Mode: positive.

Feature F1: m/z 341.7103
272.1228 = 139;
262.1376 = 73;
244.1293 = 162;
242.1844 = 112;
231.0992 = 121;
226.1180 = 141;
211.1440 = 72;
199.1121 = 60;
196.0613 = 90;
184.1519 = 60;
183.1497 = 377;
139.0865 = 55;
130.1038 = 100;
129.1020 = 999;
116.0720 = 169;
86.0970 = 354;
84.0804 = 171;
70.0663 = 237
Low-mass fragments fit 116.0720 C5H10NO2+, 86.0970 C5H12N+, 84.0804 C5H10N+, 70.0663 C4H8N+. Retention 195 s.

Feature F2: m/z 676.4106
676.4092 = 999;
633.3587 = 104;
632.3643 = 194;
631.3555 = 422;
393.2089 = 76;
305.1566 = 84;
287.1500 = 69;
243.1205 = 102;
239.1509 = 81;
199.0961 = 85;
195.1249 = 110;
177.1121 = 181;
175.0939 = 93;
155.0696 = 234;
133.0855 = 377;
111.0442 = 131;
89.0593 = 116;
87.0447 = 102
Neutral losses: C2H7N to 631.3555. Low-mass fragments fit 89.0593 C4H9O2+, 87.0447 C4H7O2+. Retention 232 s.

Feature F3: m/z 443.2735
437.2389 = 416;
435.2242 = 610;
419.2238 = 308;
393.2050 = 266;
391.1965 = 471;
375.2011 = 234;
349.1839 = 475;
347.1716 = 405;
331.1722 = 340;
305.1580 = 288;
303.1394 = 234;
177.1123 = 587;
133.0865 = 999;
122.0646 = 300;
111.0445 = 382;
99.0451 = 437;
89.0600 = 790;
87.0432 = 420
Low-mass fragments fit 89.0600 C4H9O2+, 87.0432 C4H7O2+. Retention 251 s.

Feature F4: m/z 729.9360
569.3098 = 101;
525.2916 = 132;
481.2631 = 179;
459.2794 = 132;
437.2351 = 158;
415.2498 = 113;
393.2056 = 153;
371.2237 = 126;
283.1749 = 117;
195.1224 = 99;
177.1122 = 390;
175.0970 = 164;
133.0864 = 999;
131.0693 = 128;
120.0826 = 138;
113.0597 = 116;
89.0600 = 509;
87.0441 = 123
Low-mass fragments fit 89.0600 C4H9O2+, 87.0441 C4H7O2+. Retention 271 s.

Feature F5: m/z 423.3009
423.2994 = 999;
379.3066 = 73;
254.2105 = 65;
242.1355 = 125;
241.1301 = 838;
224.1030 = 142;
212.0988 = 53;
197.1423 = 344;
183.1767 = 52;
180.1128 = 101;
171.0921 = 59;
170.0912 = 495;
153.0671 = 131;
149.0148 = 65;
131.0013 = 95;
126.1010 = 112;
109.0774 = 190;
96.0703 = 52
Likely CCCCCCCCCCCC(=O)NCCC(=O)NC(Cc1cncn1C)C(=O)O or a close isomer (C22H38N4O4, [M+H]+). Likely class: Carboxylic acids and derivatives. Retention 329 s.
Ranked candidates for C22H38N4O4 [M+H]+: CCCCCCCCCCCC(=O)NCCC(=O)NC(Cc1cncn1C)C(=O)O 72%; something else 28%
Assigned peaks: 423.2994 C22H39N4O4+ (precursor); 379.3066 C21H39N4O2+ (loss of CO2); 254.2105 C15H28NO2+; 241.1301 C10H17N4O3+; 224.1030 C10H14N3O3+; 180.1128 C9H14N3O+; 170.0912 C7H12N3O2+; 153.0671 C7H9N2O2+; 109.0774 C6H9N2+

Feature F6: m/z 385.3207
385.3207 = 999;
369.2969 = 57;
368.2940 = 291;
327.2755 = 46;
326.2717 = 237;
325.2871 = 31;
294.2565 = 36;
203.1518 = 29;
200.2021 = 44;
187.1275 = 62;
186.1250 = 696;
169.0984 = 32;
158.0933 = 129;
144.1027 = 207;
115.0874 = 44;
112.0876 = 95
Tentatively Ethyl lauroyl arginate, CCCCCCCCCCCC(=O)NC(CCCN=C(N)N)C(=O)OCC or a related isomer (C20H40N4O3, [M+H]+). This scan alone may not settle the call. Retention 363 s.
Ranked candidates for C20H40N4O3 [M+H]+: Ethyl lauroyl arginate, CCCCCCCCCCCC(=O)NC(CCCN=C(N)N)C(=O)OCC 56%; something else 44%
Assigned peaks: 385.3207 C20H41N4O3+ (precursor); 368.2940 C20H38N3O3+ (loss of NH3); 326.2717 C19H36NO3+ (loss of CH5N3); 325.2871 C19H37N2O2+ (loss of CH4N2O); 294.2565 C17H32N3O+ (loss of C3H9NO2); 200.2021 C12H26NO+; 186.1250 C8H16N3O2+; 169.0984 C8H13N2O2+; 158.0933 C6H12N3O2+; 144.1027 C7H14NO2+; 115.0874 C5H11N2O+; 112.0876 C5H10N3+

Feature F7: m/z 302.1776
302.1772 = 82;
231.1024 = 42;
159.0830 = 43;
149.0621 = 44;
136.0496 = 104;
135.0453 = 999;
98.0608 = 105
Tentatively Piperamide-C7:1, O=C(CCCCC=Cc1ccc2c(c1)OCO2)N1CCCC1 (C18H23NO3, [M+H]+). Likely class: Benzodioxoles. Retention 373 s.
Ranked candidates for C18H23NO3 [M+H]+: Piperamide-C7:1, O=C(CCCCC=Cc1ccc2c(c1)OCO2)N1CCCC1 60%; CC(=CCC(=O)N1CCCC1)CCc1ccc2c(c1)OCO2 (in silico) 3%; something else 37%
Assigned peaks: 302.1772 C18H24NO3+ (precursor); 231.1024 C14H15O3+ (loss of C4H9N); 135.0453 C8H7O2+; 98.0608 C5H8NO+

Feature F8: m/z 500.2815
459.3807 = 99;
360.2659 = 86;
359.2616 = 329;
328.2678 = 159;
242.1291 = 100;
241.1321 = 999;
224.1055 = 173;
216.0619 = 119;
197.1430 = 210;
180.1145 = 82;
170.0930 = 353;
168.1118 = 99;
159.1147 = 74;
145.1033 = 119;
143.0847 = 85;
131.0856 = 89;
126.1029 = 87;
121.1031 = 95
Tentatively the lipid LPE 20:5 (C25H42NO7P, [M+H]+). This scan alone may not settle the call. Retention 390 s.
Assigned peaks: 359.2616 C23H35O3+; 216.0619 C5H15NO6P+; 170.0930 C5H17NO3P+; 143.0847 C11H11+; 131.0856 C10H11+

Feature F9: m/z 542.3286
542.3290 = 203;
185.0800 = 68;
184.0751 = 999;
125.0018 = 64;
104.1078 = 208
Probably LPC 20:5, C28H48NO7P, as [M+H]+. Retention 392 s.
Assigned peaks: 542.3290 C28H49NO7P+ (precursor); 104.1078 C5H14NO+

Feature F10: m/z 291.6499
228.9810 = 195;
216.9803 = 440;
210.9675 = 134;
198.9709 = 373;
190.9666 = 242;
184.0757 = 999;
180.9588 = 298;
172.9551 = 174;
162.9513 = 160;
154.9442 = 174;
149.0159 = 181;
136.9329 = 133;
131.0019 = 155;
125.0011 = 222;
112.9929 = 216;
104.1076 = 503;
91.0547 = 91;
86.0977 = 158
Low-mass fragments fit 91.0547 C7H7+, 86.0977 C5H12N+. Retention 409 s.

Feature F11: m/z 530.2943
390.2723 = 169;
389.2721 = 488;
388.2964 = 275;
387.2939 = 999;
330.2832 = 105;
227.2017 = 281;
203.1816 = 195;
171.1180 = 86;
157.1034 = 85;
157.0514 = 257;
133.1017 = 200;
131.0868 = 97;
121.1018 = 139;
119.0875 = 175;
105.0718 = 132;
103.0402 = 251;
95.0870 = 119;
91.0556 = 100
Best ion formula, uncertain: C26H45NO8P+. Likely class: Glycerophospholipids. Retention 419 s.
Assigned peaks: 389.2721 C24H37O4+; 227.2017 C14H27O2+; 203.1816 C15H23+; 171.1180 C13H15+; 131.0868 C10H11+; 121.1018 C9H13+; 103.0402 C4H7O3+; 95.0870 C7H11+; 91.0556 C7H7+

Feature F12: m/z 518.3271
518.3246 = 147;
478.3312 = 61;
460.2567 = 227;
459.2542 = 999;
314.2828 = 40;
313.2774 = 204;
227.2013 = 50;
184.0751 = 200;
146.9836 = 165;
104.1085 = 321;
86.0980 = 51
The ion is C24H50NNaO7P+. Retention 421 s.

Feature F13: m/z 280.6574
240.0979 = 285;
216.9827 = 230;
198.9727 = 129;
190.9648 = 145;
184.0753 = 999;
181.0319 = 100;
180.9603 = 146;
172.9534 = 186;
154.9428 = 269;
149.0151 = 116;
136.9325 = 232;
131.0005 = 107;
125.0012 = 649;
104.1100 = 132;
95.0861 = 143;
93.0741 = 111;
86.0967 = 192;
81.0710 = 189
Not annotated. Retention 424 s.

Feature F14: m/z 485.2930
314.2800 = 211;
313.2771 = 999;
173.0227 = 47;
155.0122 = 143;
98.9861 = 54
Tentatively the lipid LPG 16:0 (C22H45O9P, [M+H]+). This scan alone may not settle the call. Retention 426 s.
Assigned peaks: 313.2771 C19H37O3+

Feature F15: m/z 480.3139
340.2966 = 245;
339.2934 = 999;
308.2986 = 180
The ion is C23H47NO7P+. Some main peaks are unassigned, so the spectrum may be mixed. Retention 427 s.

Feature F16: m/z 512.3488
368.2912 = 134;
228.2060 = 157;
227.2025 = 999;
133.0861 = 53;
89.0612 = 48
Ranked ion formulas (unconfirmed): C30H46N3O4+, score 0.12. Retention 441 s.

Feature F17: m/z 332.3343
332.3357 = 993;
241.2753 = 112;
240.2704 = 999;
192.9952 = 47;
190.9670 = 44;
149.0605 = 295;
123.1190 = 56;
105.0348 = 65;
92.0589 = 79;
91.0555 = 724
Ranked ion formulas (unconfirmed): C23H42N+, score 0.24. Retention 456 s.

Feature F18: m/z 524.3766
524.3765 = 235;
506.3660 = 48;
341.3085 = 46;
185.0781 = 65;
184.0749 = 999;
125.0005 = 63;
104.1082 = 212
Best ion formula, uncertain: C26H55NO7P+. This scan alone may not settle the call. Retention 458 s.
Assigned peaks: 524.3765 C26H55NO7P+ (precursor); 506.3660 C26H53NO6P+ (loss of H2O); 125.0005 C2H6O4P+; 104.1082 C5H14NO+

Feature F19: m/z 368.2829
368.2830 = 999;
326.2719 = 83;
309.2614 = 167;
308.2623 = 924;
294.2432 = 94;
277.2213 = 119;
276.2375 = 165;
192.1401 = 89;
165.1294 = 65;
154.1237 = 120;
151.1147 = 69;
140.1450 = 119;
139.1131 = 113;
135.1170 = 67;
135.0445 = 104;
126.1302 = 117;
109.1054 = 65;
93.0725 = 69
Best ion formula, uncertain: C21H38NO4+. This scan alone may not settle the call. Some main peaks are unassigned, so the spectrum may be mixed. Retention 460 s.

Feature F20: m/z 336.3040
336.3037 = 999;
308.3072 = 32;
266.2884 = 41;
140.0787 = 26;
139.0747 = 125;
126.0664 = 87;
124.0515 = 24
Ion C20H38N3O+, likely [M+H]+ of C20H37N3O; structure open. Retention 463 s.
Assigned peaks: 336.3037 C20H38N3O+ (precursor); 308.3072 C19H38N3+ (loss of CO); 126.0664 C5H8N3O+; 124.0515 C5H6N3O+

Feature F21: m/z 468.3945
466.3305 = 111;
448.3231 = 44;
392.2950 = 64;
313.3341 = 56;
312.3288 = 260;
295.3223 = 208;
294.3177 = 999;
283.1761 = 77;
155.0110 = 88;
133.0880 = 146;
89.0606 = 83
Best ion formula, uncertain: C24H54NO7+. Some main peaks are unassigned, so the spectrum may be mixed. Retention 466 s.

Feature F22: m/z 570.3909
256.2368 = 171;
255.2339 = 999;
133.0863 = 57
Ranked ion formulas (unconfirmed): C33H52N3O5+, score 0.13. Retention 477 s.

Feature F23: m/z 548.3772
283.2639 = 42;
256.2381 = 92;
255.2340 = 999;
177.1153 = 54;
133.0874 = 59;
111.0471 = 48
Ranked ion formulas (unconfirmed): C28H54NO9+, score 0.11. Retention 479 s.

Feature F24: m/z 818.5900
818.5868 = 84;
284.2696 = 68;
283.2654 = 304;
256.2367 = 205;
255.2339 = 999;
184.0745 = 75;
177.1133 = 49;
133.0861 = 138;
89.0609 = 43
Likely CCCCCCCCCCCCCC(=O)OCCOCCOCCOCCOCCOCCOCCOCCOCCOCCOCCOCCOCCO or a close isomer (C40H80O15, [M+NH4]+). Likely class: Fatty Acyls. Retention 487 s.
Ranked candidates for C40H80O15 [M+NH4]+: CCCCCCCCCCCCCC(=O)OCCOCCOCCOCCOCCOCCOCCOCCOCCOCCOCCOCCOCCO 75%; something else 25%
Assigned peaks: 818.5868 C40H84NO15+ (precursor); 283.2654 C18H35O2+; 255.2339 C16H31O2+; 184.0745 C12H10NO+; 177.1133 C8H17O4+; 89.0609 C4H9O2+

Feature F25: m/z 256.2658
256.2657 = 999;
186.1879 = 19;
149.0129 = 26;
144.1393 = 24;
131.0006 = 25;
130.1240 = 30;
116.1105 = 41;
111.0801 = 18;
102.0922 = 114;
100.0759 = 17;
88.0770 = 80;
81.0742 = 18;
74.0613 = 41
Low-mass fragments fit 130.1240 C7H16NO+, 88.0770 C4H10NO+, 74.0613 C3H8NO+. Retention 499 s.

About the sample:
Source given for the study: food metagenome
MS platform: maXis
Run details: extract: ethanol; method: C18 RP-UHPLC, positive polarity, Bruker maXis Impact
Title: GFOP - Food - Plate5 meat
